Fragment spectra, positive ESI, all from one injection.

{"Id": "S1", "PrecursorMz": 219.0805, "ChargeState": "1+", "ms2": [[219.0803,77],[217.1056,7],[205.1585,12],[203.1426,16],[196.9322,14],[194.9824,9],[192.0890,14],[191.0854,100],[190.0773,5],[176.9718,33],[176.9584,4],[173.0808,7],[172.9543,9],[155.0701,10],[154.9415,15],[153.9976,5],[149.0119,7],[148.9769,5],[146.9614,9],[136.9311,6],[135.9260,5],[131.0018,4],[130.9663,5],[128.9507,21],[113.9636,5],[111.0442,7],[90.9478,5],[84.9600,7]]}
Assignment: Likely formula C16H10O ([M+H]+, ion C16H11O+). It comes off at 9.2 min.

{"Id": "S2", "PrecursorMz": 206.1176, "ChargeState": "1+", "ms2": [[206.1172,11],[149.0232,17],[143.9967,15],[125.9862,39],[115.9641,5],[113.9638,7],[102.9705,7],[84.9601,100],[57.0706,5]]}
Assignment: Likely calcium adduct ion: CaC6H20N3O2+. Estimated probability 0.56. It comes off at 9.2 min.

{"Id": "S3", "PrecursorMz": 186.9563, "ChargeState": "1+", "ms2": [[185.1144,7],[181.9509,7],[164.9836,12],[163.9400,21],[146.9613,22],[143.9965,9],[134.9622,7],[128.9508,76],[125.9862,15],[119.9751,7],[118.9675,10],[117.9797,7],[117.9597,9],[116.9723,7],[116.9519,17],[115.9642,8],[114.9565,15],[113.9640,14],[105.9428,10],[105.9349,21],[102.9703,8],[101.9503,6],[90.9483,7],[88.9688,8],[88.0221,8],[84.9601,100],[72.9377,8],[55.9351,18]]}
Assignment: Likely inorganic or metal-containing ion. Estimated probability 0.80. It comes off at 9.2 min.

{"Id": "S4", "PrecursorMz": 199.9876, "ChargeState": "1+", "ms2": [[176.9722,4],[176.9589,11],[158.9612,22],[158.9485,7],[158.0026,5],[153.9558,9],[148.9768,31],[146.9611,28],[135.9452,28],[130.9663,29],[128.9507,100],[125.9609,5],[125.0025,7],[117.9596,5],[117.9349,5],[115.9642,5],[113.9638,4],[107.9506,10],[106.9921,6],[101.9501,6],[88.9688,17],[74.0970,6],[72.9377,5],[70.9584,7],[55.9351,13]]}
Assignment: Likely inorganic or metal-containing ion. Estimated probability 0.80. It comes off at 9.2 min.

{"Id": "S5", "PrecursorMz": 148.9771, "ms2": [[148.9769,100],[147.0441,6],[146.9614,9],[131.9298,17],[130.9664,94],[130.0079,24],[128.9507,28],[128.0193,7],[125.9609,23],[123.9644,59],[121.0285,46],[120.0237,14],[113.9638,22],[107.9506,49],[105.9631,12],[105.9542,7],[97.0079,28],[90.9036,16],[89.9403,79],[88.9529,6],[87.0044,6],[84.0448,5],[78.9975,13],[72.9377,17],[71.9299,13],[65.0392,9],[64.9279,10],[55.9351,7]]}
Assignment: Likely inorganic or metal-containing ion. Estimated probability 0.80. It comes off at 9.1 min.

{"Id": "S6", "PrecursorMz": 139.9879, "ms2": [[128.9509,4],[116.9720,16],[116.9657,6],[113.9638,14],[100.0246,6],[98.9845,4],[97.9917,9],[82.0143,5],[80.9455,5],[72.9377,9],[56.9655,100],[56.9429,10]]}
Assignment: Likely inorganic or metal-containing ion. Estimated probability 0.80. It comes off at 9.2 min.

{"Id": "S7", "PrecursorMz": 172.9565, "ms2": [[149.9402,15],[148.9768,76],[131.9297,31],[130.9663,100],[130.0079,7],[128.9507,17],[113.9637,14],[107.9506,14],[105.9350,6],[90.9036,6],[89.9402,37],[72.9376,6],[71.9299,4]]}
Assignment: Likely inorganic or metal-containing ion. Estimated probability 0.80. It comes off at 9.2 min.

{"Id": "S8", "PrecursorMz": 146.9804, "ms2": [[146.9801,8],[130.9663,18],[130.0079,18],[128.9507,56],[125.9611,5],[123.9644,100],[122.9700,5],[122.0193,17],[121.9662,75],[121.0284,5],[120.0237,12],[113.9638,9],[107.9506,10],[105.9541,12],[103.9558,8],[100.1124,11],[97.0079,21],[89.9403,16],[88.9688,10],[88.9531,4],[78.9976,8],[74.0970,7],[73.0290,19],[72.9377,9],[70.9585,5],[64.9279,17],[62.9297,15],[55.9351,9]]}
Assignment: Unknown. It comes off at 9.2 min.

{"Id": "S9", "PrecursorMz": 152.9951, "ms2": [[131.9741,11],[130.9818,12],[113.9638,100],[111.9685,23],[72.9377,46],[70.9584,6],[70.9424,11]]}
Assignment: Likely inorganic or metal-containing ion. Estimated probability 0.80. It comes off at 9.2 min.

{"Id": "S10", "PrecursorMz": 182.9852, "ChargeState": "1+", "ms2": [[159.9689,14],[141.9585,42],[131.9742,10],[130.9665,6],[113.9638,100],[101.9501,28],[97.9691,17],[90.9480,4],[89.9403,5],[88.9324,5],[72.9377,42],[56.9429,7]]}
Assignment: Likely inorganic or metal-containing ion. Estimated probability 0.80. It comes off at 9.2 min.

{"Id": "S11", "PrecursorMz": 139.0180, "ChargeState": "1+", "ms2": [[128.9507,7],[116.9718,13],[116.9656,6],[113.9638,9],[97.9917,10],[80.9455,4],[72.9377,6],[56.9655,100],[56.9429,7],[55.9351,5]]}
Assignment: Likely inorganic or metal-containing ion. Estimated probability 0.80. It comes off at 9.2 min.

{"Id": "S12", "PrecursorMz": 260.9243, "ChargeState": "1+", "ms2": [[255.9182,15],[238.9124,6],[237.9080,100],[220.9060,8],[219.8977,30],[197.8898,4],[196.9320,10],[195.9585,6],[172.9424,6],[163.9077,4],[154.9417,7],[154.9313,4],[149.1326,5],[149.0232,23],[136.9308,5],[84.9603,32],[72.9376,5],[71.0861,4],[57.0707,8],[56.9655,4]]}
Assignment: Likely inorganic or metal-containing ion. Estimated probability 0.80. It comes off at 9.2 min.

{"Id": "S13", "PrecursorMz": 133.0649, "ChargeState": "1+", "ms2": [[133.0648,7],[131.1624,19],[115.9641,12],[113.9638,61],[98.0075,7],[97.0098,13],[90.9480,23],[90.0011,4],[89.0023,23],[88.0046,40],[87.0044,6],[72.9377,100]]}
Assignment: Tentative composition C9H9O+. This spectrum alone may not be enough to confirm it. Much of the strong signal is not assigned to this ion. It comes off at 9.3 min.

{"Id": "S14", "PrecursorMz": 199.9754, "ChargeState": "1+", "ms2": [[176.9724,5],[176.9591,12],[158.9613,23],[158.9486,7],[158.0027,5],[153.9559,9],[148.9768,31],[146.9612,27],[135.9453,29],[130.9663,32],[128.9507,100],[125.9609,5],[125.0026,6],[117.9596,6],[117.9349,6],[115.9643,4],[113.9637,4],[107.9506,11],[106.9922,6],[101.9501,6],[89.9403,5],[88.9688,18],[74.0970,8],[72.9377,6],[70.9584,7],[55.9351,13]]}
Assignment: Likely inorganic or metal-containing ion. Estimated probability 0.80. It comes off at 9.2 min.

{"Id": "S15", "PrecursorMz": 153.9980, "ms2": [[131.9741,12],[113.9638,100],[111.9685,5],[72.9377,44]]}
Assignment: Likely inorganic or metal-containing ion. Estimated probability 0.80. It comes off at 9.3 min.

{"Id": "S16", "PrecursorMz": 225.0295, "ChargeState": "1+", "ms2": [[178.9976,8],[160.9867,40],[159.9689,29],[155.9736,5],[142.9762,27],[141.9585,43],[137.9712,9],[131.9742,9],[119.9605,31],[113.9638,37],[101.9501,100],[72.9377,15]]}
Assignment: Likely inorganic or metal-containing ion. Estimated probability 0.80. It comes off at 9.2 min.

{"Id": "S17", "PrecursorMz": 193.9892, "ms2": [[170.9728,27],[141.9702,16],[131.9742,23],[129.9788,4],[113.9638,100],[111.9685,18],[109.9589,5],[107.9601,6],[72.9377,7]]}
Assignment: Likely inorganic or metal-containing ion. Estimated probability 0.80. It comes off at 9.2 min.

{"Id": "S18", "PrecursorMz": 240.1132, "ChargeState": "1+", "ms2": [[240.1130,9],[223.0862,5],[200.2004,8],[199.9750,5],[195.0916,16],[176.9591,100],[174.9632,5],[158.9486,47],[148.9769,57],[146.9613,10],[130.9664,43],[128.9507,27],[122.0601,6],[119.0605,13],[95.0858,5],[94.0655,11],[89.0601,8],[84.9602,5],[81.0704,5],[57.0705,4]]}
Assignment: Tentative composition C14H14N3O+. This spectrum alone may not be enough to confirm it. Much of the strong signal is not assigned to this ion. It comes off at 9.2 min.

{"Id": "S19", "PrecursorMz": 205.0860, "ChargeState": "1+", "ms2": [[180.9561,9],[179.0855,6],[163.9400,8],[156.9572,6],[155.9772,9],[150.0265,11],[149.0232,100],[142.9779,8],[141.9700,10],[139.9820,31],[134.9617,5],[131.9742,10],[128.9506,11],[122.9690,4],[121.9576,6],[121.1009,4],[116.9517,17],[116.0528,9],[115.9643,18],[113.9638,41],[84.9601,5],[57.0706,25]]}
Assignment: Tentative composition C12H13O3+. It comes off at 9.2 min.

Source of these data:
Organism or sample type: Nelumbo nucifera
Acquired on: Q Exactive
Study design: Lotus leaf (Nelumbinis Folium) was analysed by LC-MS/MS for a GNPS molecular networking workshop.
Sample: method: Q Exactive; material: leaf
Study: Workshop molecular network
